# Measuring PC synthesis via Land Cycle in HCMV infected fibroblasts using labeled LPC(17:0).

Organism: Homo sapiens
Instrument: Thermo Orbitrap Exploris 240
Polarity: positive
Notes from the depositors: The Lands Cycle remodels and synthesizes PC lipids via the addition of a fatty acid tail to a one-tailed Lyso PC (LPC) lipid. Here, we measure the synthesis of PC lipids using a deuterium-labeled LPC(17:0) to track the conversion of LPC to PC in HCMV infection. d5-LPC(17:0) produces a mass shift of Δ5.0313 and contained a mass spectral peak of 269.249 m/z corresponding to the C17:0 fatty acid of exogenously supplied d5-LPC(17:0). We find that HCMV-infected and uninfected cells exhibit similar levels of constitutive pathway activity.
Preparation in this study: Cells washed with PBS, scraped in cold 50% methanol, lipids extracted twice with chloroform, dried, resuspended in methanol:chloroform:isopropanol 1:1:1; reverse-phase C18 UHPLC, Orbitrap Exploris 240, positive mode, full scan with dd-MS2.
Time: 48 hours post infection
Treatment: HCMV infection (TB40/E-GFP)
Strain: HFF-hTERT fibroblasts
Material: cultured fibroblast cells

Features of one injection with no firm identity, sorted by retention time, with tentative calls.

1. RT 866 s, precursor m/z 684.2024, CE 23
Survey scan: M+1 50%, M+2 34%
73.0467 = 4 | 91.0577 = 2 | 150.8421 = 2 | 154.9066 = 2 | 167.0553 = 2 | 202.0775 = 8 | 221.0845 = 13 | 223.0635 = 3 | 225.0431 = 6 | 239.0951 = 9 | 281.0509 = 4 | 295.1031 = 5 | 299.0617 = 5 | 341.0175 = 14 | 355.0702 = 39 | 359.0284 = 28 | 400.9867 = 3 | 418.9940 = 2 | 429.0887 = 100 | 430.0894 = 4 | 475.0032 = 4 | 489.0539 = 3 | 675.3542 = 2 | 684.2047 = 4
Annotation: Likely siloxane background ion. Estimated probability 0.95.

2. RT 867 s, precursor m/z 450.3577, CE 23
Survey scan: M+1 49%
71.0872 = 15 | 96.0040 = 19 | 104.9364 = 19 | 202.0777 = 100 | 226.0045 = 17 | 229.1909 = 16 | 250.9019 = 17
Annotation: Best ion formula, uncertain: C27H48NO4+. A better scan would help confirm this. Much of the strong signal is not assigned to this ion.

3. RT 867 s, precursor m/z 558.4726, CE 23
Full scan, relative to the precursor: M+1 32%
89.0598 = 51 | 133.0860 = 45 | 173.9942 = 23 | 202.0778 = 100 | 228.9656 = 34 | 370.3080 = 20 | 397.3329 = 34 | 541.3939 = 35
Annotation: Best ion formula, uncertain: C32H64NO6+.

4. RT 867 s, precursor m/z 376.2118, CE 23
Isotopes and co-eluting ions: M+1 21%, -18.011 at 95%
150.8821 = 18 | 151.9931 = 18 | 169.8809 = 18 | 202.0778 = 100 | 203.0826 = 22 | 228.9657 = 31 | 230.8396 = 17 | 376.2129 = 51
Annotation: Best ion formula, uncertain: C21H30NO5+. A better scan would help confirm this.

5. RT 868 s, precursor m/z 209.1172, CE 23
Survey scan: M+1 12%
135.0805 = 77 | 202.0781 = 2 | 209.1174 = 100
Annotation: Ion C12H17O3+, likely [M+H]+ of C12H16O3; structure open. Estimated probability 0.80.

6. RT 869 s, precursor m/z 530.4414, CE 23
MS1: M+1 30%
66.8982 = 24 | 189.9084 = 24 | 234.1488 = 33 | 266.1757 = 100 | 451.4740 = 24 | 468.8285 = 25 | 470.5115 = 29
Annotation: Ion formula C30H60NO6+; adduct and structure open. A better scan would help confirm this. Estimated probability 0.91.

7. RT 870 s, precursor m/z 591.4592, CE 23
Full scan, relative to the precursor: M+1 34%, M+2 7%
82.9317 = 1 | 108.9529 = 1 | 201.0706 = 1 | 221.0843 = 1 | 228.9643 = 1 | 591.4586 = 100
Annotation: Best ion formula, uncertain: C34H64NaO6+. A better scan would help confirm this.

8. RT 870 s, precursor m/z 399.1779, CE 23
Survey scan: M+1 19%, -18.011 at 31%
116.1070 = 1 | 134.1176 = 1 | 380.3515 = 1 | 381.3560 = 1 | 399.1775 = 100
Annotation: Best ion formula, uncertain: C21H28NaO6+. Another ion of the same compound would help confirm this.

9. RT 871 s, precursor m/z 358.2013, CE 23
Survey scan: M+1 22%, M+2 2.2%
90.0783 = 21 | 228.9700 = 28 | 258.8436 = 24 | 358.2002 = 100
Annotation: Ion formula C21H28NO4+; adduct and structure open. A better scan would help confirm this.

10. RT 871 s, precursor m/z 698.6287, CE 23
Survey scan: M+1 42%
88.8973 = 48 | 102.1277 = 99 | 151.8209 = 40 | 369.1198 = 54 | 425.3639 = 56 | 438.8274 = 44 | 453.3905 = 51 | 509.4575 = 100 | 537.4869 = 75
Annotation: Fragments: 537.4869 C34H65O4+, 509.4575 C32H61O4+. Ion formula C42H84NO6+; adduct and structure open.

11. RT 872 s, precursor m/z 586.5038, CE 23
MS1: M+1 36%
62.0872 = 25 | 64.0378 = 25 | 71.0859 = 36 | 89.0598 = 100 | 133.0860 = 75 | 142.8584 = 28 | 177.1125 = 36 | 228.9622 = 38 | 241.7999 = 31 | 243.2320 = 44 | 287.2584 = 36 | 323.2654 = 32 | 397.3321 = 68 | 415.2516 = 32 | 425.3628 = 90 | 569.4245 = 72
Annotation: Best ion formula, uncertain: C34H68NO6+.

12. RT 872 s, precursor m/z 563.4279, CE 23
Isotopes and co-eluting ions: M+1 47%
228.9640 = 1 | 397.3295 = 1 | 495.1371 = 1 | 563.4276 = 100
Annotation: Best ion formula, uncertain: C32H60NaO6+. A better scan would help confirm this.

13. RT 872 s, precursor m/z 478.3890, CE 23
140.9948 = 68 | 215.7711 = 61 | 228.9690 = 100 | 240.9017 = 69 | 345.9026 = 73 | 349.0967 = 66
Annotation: Best ion formula, uncertain: C29H52NO4+. A better scan would help confirm this. Much of the strong signal is not assigned to this ion. The spectrum may be mixed.

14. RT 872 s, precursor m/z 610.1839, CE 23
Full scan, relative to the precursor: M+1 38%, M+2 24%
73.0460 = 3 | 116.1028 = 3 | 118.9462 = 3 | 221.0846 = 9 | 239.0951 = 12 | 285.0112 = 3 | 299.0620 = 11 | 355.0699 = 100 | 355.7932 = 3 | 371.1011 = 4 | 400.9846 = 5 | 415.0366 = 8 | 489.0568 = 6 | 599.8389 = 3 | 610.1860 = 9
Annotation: Likely siloxane background ion. Estimated probability 0.95.

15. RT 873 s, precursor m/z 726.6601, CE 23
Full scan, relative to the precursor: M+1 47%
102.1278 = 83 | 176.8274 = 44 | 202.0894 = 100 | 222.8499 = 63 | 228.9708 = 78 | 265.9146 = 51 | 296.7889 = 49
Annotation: Ion formula C44H88NO6+; adduct and structure open. A better scan would help confirm this.

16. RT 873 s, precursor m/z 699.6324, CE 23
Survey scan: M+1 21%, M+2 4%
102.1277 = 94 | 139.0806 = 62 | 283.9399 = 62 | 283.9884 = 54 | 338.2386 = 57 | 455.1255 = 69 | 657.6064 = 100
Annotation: Ion formula C42H84NO6+; adduct and structure open. The selected precursor is its M+1 isotope peak.
